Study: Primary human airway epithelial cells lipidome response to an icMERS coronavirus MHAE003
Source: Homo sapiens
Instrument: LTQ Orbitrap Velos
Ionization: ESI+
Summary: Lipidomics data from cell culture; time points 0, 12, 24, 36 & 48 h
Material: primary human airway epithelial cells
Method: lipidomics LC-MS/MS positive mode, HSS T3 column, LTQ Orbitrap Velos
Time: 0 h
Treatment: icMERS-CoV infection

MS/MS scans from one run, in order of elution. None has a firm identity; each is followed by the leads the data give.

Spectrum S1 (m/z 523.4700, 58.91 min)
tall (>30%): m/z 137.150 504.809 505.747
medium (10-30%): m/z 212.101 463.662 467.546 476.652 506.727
The ion is C33H63O4+. A better scan would help confirm this.

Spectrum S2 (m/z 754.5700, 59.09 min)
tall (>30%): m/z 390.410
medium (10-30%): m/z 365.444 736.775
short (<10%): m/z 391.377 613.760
The ion is C43H81NO7P+. A better scan would help confirm this. Estimated probability 0.94.
Peaks:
- m/z 390.410 C27H52N+

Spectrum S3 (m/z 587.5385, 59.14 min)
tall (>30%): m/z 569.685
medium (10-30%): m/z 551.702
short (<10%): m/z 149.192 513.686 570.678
Tentative composition C39H71O3+. A better scan would help confirm this. Some main peaks are unassigned, so the spectrum may be mixed.

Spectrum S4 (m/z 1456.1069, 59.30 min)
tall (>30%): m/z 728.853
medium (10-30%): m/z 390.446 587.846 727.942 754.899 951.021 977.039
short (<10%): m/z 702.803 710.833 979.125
Tentative composition C82H157N2O14P2+. This ion alone may not settle the call. Some main peaks are unassigned, so the spectrum may be mixed.

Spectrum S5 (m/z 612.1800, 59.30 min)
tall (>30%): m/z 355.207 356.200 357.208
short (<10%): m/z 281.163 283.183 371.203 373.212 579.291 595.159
Reads as siloxane background ion. A better scan would help confirm this. Estimated probability 0.91.

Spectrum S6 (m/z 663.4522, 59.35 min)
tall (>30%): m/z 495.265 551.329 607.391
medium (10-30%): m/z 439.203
[M+H]+ of C42H63O4P, probably Tris(2,4-di-tert-butylphenyl)phosphate, CC(C)(C)c1ccc(OP(=O)(Oc2ccc(C(C)(C)C)cc2C(C)(C)C)Oc2ccc(C(C)(C)C)cc2C(C)(C)C)c(C(C)(C)C)c1. Likely class: Organic phosphoric acids and derivatives. Estimated probability 0.80.
Peaks:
- m/z 439.203 C26H32O4P+
- m/z 495.265 C30H40O4P+
- m/z 551.329 C34H48O4P+
- m/z 607.391 C38H56O4P+ (C4H8 lost)
Ranked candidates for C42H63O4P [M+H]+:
- Tris(2,4-di-tert-butylphenyl)phosphate, CC(C)(C)c1ccc(OP(=O)(Oc2ccc(C(C)(C)C)cc2C(C)(C)C)Oc2ccc(C(C)(C)C)cc2C(C)(C)C)c(C(C)(C)C)c1 80%
- tris(3,5-ditert-butylphenyl) phosphate, CC(C)(C)c1cc(OP(=O)(Oc2cc(C(C)(C)C)cc(C(C)(C)C)c2)Oc2cc(C(C)(C)C)cc(C(C)(C)C)c2)cc(C(C)(C)C)c1 4%
- other 16%

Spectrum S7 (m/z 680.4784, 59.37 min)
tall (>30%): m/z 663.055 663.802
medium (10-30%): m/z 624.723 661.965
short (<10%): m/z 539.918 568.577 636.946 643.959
Tentative composition C42H67NO4P+. This ion alone may not settle the call. Some main peaks are unassigned, so the spectrum may be mixed.

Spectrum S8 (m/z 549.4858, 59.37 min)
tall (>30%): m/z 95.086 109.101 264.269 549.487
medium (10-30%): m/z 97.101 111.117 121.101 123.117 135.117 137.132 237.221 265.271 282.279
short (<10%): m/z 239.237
The ion is C35H65O4+. A better scan would help confirm this. Estimated probability 0.94.
Peaks:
- m/z 95.086 C7H11+
- m/z 97.101 C7H13+
- m/z 109.101 C8H13+
- m/z 111.117 C8H15+
- m/z 121.101 C9H13+
- m/z 123.117 C9H15+
- m/z 135.117 C10H15+
- m/z 137.132 C10H17+
- m/z 237.221 C16H29O+
- m/z 239.237 C16H31O+
- m/z 549.487 precursor
